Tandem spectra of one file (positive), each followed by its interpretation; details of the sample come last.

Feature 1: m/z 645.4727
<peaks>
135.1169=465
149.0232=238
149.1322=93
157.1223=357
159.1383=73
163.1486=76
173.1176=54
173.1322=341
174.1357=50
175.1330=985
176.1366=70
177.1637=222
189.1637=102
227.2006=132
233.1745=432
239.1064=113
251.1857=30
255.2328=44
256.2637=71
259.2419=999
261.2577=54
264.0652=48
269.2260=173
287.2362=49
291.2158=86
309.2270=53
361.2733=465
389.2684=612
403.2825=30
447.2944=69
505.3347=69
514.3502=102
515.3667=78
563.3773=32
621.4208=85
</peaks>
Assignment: Fragments with one fitting formula: 163.1486 C12H19+, 159.1383 C9H19O2+. Elutes at 56.4 min.

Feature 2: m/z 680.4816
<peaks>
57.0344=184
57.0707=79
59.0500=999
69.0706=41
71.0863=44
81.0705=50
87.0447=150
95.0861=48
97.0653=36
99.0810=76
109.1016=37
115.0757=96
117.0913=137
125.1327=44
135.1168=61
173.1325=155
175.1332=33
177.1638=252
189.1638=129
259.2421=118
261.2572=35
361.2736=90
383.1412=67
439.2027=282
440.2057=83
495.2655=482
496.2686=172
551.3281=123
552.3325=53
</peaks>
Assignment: Fragments with one fitting formula: 117.0913 C6H13O2+, 115.0757 C6H11O2+, 99.0810 C6H11O+, 87.0447 C4H7O2+, 81.0705 C6H9+, 59.0500 C3H7O+. Elutes at 56.4 min.

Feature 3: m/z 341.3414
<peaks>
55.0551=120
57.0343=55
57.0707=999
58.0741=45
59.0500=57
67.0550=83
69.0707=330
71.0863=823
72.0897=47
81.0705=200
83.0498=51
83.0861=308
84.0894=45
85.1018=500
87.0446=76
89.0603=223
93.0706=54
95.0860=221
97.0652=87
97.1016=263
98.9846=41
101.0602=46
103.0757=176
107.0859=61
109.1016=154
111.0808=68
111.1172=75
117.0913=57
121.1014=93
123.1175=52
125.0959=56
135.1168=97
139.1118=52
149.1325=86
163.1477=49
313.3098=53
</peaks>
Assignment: Fragments with one fitting formula: 123.1175 C9H15+, 121.1014 C9H13+, 117.0913 C6H13O2+, 111.1172 C8H15+, 111.0808 C7H11O+, 109.1016 C8H13+, 107.0859 C8H11+, 103.0757 C5H11O2+, 97.1016 C7H13+, 97.0652 C6H9O+, 95.0860 C7H11+, 93.0706 C7H9+, 89.0603 C4H9O2+, 87.0446 C4H7O2+, 85.1018 C6H13+, 83.0861 C6H11+, 83.0498 C5H7O+, 81.0705 C6H9+, 71.0863 C5H11+, 69.0707 C5H9+, 67.0550 C5H7+, 57.0343 C3H5O+. Commonly read as 89.0603 (polyethylene glycol unit), though other structures fit. Elutes at 56.4 min.

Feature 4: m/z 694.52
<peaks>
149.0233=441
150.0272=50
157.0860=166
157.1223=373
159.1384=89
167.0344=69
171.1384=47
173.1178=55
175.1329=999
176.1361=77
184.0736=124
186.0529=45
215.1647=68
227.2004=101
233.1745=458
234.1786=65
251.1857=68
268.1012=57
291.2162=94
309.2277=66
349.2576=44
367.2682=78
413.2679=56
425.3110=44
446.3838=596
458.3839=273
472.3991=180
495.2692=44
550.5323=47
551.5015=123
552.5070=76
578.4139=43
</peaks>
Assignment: Fragments with one fitting formula: 173.1178 C9H17O3+, 159.1384 C9H19O2+. Elutes at 56.4 min.

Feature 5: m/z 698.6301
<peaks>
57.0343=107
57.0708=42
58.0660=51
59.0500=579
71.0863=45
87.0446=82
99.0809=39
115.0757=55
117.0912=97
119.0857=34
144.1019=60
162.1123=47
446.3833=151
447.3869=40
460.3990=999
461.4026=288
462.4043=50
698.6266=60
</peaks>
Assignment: Fragments with one fitting formula: 117.0912 C6H13O2+, 115.0757 C6H11O2+, 87.0446 C4H7O2+, 59.0500 C3H7O+, 58.0660 C3H8N+, 57.0343 C3H5O+. Elutes at 56.4 min.

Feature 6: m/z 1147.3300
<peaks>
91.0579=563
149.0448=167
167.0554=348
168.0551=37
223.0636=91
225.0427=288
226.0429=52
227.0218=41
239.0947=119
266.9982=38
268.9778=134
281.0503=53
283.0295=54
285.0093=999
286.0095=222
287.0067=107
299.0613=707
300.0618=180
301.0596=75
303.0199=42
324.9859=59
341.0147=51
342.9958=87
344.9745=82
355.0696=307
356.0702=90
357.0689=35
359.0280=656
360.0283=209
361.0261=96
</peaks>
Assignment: Reads as siloxane background ion. Elutes at 56.4 min.

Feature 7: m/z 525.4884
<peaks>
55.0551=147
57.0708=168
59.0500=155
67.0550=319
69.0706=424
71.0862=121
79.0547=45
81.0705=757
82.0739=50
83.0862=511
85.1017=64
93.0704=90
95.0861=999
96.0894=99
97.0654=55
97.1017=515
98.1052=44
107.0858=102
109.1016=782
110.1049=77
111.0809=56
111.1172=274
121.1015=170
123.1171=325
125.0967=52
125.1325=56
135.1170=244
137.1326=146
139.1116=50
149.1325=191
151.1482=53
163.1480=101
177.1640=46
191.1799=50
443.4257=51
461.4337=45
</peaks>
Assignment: Fragments with one fitting formula: 135.1170 C10H15+, 125.0967 C8H13O+, 123.1171 C9H15+, 121.1015 C9H13+, 111.1172 C8H15+, 111.0809 C7H11O+, 109.1016 C8H13+, 107.0858 C8H11+, 97.1017 C7H13+, 97.0654 C6H9O+, 95.0861 C7H11+, 93.0704 C7H9+, 85.1017 C6H13+, 83.0862 C6H11+, 81.0705 C6H9+, 71.0862 C5H11+, 69.0706 C5H9+, 67.0550 C5H7+, 59.0500 C3H7O+. Elutes at 56.5 min.

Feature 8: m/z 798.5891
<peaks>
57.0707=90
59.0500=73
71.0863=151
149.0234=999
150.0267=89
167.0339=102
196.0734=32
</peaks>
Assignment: Fragments with one fitting formula: 71.0863 C5H11+, 59.0500 C3H7O+. Elutes at 56.5 min.

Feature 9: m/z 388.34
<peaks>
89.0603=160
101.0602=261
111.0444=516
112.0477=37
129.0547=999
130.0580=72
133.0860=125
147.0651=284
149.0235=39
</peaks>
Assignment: Fragments with one fitting formula: 111.0444 C6H7O2+, 101.0602 C5H9O2+, 89.0603 C4H9O2+. Commonly read as 89.0603 (polyethylene glycol unit), though other structures fit. Elutes at 56.5 min.

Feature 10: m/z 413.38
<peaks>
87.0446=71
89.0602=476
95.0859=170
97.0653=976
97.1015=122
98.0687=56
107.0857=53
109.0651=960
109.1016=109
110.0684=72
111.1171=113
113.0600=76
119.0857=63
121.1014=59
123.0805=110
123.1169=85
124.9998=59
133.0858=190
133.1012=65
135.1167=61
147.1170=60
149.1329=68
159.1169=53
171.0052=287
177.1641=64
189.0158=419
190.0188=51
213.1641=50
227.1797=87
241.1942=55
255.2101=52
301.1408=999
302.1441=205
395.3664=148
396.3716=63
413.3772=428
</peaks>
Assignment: Fragments with one fitting formula: 149.1329 C11H17+, 147.1170 C11H15+, 123.1169 C9H15+, 121.1014 C9H13+, 119.0857 C9H11+, 113.0600 C6H9O2+, 111.1171 C8H15+, 109.1016 C8H13+, 109.0651 C7H9O+, 107.0857 C8H11+, 97.1015 C7H13+, 97.0653 C6H9O+, 95.0859 C7H11+, 89.0602 C4H9O2+, 87.0446 C4H7O2+. Commonly read as 89.0602 (polyethylene glycol unit), though other structures fit. Elutes at 56.5 min.

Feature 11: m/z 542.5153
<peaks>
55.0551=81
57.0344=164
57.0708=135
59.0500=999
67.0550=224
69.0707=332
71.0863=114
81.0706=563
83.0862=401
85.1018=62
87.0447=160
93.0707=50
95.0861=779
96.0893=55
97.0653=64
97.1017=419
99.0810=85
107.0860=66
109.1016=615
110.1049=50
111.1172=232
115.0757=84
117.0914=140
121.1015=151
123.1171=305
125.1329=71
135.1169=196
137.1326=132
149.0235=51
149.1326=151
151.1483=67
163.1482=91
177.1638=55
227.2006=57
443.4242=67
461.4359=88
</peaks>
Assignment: Fragments with one fitting formula: 151.1483 C11H19+, 125.1329 C9H17+, 123.1171 C9H15+, 121.1015 C9H13+, 117.0914 C6H13O2+, 115.0757 C6H11O2+, 111.1172 C8H15+, 109.1016 C8H13+, 107.0860 C8H11+, 99.0810 C6H11O+, 97.1017 C7H13+, 97.0653 C6H9O+, 95.0861 C7H11+, 93.0707 C7H9+, 87.0447 C4H7O2+, 85.1018 C6H13+, 83.0862 C6H11+, 81.0706 C6H9+, 71.0863 C5H11+, 69.0707 C5H9+, 67.0550 C5H7+. Elutes at 56.5 min.

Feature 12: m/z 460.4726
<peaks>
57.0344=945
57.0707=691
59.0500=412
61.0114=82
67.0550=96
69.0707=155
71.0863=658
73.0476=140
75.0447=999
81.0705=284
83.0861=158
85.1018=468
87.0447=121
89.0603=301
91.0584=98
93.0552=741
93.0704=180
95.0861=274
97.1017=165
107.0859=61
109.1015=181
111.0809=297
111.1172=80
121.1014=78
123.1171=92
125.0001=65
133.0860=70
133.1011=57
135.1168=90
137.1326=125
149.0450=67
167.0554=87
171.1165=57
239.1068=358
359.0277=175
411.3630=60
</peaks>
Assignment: Fragments with one fitting formula: 149.0450 C5H9O5+, 137.1326 C10H17+, 123.1171 C9H15+, 121.1014 C9H13+, 111.1172 C8H15+, 111.0809 C7H11O+, 109.1015 C8H13+, 107.0859 C8H11+, 97.1017 C7H13+, 95.0861 C7H11+, 93.0704 C7H9+, 93.0552 C3H9O3+, 89.0603 C4H9O2+, 87.0447 C4H7O2+, 85.1018 C6H13+, 83.0861 C6H11+, 81.0705 C6H9+, 75.0447 C3H7O2+, 71.0863 C5H11+, 69.0707 C5H9+, 67.0550 C5H7+, 59.0500 C3H7O+. Commonly read as 89.0603 (polyethylene glycol unit), though other structures fit. Elutes at 56.5 min.

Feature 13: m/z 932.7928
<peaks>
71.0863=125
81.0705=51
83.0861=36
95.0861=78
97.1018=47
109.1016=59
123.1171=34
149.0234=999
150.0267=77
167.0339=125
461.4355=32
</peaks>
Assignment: Fragments with one fitting formula: 109.1016 C8H13+, 95.0861 C7H11+, 81.0705 C6H9+, 71.0863 C5H11+. Elutes at 56.6 min.

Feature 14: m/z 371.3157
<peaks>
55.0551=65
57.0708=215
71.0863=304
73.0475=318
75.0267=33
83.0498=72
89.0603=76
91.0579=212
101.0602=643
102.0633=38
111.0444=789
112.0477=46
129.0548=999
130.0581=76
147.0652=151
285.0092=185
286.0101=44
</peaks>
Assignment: Fragments with one fitting formula: 129.0548 C6H9O3+, 111.0444 C6H7O2+, 101.0602 C5H9O2+, 89.0603 C4H9O2+, 83.0498 C5H7O+, 71.0863 C5H11+. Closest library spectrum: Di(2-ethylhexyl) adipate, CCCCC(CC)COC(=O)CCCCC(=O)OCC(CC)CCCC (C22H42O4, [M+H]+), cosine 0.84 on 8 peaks; too weak to name it. Elutes at 56.6 min.

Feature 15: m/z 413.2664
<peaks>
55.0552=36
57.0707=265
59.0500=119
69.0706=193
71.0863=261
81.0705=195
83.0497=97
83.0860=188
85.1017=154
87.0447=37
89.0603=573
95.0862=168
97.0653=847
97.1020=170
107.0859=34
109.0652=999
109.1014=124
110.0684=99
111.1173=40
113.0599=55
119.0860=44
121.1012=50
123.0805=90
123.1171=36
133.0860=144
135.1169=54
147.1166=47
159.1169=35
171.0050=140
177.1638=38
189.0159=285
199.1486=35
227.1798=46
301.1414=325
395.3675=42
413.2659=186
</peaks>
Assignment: Fragments with one fitting formula: 113.0599 C6H9O2+, 109.1014 C8H13+, 109.0652 C7H9O+, 97.1020 C7H13+, 97.0653 C6H9O+, 95.0862 C7H11+, 89.0603 C4H9O2+, 85.1017 C6H13+, 83.0860 C6H11+, 83.0497 C5H7O+, 81.0705 C6H9+, 71.0863 C5H11+, 69.0706 C5H9+, 59.0500 C3H7O+. Commonly read as 89.0603 (polyethylene glycol unit), though other structures fit. Elutes at 56.6 min.

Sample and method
Organism: Theonella swinhoei
Acquired on: Q Exactive
Strain: yellow chemotype
Material: whole sponge
Project: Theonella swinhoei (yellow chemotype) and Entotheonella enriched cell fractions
